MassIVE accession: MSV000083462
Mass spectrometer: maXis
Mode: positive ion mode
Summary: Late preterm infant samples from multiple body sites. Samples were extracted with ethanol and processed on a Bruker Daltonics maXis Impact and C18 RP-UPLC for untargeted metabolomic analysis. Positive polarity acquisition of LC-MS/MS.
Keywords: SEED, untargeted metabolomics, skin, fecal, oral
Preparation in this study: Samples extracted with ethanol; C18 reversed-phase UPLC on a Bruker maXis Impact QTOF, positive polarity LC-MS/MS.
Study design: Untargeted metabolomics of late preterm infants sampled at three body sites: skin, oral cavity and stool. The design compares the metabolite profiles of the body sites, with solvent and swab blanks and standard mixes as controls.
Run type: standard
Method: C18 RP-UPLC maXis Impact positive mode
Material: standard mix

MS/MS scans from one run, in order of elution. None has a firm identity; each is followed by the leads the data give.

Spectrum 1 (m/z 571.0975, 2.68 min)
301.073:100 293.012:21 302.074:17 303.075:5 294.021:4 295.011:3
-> Formula candidates: C23H23O17+ (score 0.31, explains 100%).

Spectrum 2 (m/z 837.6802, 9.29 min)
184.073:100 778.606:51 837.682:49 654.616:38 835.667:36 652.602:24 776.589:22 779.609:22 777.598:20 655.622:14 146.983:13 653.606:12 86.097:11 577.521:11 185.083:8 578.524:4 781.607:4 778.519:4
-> Tentative composition C47H95N2NaO6P+.
Annotated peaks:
- 86.097 C5H12N+
- 778.606 C44H86NNaO6P+ loss of C3H9N
- 837.682 precursor

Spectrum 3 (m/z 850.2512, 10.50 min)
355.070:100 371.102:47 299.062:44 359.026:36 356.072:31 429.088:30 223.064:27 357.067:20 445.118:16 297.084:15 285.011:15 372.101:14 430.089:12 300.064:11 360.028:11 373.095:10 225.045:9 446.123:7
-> Reads as siloxane background ion.

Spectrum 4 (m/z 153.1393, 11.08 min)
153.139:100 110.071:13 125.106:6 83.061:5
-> Ion formula C9H17N2+; adduct and structure open.

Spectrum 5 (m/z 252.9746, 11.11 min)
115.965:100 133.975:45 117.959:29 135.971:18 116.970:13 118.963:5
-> Reads as inorganic or metal-containing ion.
